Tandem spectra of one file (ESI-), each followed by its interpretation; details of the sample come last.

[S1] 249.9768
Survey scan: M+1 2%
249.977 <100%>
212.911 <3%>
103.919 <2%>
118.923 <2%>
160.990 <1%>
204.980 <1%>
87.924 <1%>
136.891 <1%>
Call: Likely inorganic or metal-containing ion. Confidence 0.80. Eluted at 3.0 min. Energy setting: 30.

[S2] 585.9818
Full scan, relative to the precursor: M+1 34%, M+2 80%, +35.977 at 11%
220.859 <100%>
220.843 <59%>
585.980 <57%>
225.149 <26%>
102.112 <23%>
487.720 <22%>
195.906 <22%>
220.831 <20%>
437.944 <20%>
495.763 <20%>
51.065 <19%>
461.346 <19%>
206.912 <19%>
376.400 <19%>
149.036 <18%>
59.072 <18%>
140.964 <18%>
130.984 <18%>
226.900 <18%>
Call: Likely inorganic or metal-containing ion. Confidence 0.65. Eluted at 3.0 min. Energy setting: 30.

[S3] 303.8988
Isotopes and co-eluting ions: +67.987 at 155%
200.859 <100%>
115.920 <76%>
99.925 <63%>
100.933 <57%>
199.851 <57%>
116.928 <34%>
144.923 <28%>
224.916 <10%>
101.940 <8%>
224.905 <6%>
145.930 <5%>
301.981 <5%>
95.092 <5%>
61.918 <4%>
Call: Likely inorganic or metal-containing ion. Confidence 0.80. Eluted at 3.1 min. Energy setting: 30.

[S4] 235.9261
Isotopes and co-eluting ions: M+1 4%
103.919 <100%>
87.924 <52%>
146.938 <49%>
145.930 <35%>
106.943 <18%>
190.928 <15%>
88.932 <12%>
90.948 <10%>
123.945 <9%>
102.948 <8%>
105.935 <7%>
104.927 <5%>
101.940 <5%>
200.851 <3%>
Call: Likely inorganic or metal-containing ion. Confidence 0.80. Eluted at 3.1 min. Energy setting: 30.

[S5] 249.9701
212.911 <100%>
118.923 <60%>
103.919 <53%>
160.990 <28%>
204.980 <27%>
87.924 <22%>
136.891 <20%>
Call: Likely inorganic or metal-containing ion. Confidence 0.80. The spectrum may be mixed. Eluted at 3.1 min. Energy setting: 30.

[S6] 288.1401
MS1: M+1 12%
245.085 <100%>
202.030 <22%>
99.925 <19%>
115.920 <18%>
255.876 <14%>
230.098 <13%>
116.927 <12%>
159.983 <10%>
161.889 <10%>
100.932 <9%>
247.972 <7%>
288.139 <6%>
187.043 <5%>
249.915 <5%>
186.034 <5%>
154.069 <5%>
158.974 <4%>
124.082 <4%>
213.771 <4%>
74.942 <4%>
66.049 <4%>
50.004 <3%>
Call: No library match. Formula candidates: C20H18NO- (score 0.14, explains 31%). Eluted at 3.1 min. Energy setting: 30.

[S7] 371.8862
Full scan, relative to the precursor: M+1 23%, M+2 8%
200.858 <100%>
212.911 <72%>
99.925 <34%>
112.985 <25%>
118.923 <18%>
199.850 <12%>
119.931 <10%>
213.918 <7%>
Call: Likely inorganic or metal-containing ion. Confidence 0.80. Eluted at 3.1 min. Energy setting: 30.

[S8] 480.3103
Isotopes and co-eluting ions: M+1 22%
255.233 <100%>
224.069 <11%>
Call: Likely formula C23H48NO7P ([M-H]-, ion C23H47NO7P-). Likely class: Glycerophospholipids. Confidence 0.99. Eluted at 3.2 min. Energy setting: 30.
Fragment ions: 224.069 C7H15NO5P-; 255.233 C16H31O2-
Chance of each structure for C23H48NO7P [M-H]-: CCCCCCCCCCCCCCCC(=O)OCC(O)COP(=O)(O)OCCN(C)C: 0.30; other: 0.70

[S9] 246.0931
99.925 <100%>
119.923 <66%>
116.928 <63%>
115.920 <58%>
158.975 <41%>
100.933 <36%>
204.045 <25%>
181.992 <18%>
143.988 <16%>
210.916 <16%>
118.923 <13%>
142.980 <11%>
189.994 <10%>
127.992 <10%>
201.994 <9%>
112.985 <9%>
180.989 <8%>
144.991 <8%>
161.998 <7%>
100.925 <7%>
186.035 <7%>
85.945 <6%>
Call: Probably not a sample metabolite as such: iron adduct ion, FeC10H22O3-. Confidence 0.56. Eluted at 3.2 min. Energy setting: 30.

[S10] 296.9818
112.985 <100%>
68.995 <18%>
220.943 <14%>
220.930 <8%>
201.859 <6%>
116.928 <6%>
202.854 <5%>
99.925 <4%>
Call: Best ion formula, uncertain: C5H4F6NaO6-. This ion alone may not settle the call. Confidence 0.88. Eluted at 3.2 min. Energy setting: 30.

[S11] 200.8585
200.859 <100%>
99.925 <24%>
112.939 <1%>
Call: Likely inorganic or metal-containing ion. This scan alone may not settle the call. Confidence 0.77. Eluted at 3.3 min. Energy setting: 30.

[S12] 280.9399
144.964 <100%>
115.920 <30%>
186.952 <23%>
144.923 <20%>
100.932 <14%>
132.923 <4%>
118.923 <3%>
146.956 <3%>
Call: Likely inorganic or metal-containing ion. Confidence 0.80. The spectrum may be mixed. Eluted at 3.3 min. Energy setting: 30.

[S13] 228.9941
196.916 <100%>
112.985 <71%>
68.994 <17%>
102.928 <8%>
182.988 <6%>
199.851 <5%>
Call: The ion is C4H3F6O4-. The spectrum may be mixed. Eluted at 3.3 min. Energy setting: 30.

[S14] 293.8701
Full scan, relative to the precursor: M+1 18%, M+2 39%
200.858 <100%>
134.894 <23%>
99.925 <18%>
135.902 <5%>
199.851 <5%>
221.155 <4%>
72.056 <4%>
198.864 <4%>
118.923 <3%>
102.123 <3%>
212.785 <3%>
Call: Likely inorganic or metal-containing ion. Confidence 0.80. Eluted at 3.3 min. Energy setting: 30.

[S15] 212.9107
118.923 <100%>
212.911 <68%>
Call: Likely inorganic or metal-containing ion. Confidence 0.80. Eluted at 3.3 min. Energy setting: 30.

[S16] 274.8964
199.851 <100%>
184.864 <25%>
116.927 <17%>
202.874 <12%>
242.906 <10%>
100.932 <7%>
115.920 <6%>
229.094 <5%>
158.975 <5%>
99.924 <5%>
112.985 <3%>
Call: Likely inorganic or metal-containing ion. Confidence 0.80. Eluted at 3.3 min. Energy setting: 30.

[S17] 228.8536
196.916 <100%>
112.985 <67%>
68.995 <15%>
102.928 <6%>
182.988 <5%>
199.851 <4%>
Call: Likely inorganic or metal-containing ion. Confidence 0.80. The spectrum may be mixed. Eluted at 3.4 min. Energy setting: 30.

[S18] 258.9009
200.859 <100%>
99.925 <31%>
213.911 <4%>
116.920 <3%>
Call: Likely inorganic or metal-containing ion. Confidence 0.80. Eluted at 3.4 min. Energy setting: 30.

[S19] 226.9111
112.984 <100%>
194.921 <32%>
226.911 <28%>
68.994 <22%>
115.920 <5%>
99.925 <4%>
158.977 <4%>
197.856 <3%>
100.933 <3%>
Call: Likely inorganic or metal-containing ion. Confidence 0.80. The spectrum may be mixed. Eluted at 3.4 min. Energy setting: 30.

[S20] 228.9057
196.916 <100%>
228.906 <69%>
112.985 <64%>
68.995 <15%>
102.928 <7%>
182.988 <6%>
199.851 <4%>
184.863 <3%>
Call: Likely inorganic or metal-containing ion. Confidence 0.80. Eluted at 3.4 min. Energy setting: 30.

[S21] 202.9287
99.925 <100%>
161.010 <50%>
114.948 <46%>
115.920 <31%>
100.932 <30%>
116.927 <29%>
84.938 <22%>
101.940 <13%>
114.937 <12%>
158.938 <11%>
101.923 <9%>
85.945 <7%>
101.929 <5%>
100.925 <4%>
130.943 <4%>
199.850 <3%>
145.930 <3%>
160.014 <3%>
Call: Likely inorganic or metal-containing ion. Confidence 0.80. Eluted at 3.4 min. Energy setting: 30.

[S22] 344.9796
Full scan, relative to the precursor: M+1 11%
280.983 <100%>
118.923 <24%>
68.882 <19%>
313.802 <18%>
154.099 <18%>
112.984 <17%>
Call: Likely inorganic or metal-containing ion. Confidence 0.65. Eluted at 3.5 min. Energy setting: 30.

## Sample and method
Instrument: Thermo Q Exactive HF-X Orbitrap
Run type: pooled QC
Method: reversed phase C30, polarity switching
This injection: chromatography: Reversed phase; Thermo Accucore C30 (150 x 2.1 mm, 2.6 µm); sec fraction: QC Pool; sample source: Plasma VLDL Fraction; material: Blood (plasma)
Project: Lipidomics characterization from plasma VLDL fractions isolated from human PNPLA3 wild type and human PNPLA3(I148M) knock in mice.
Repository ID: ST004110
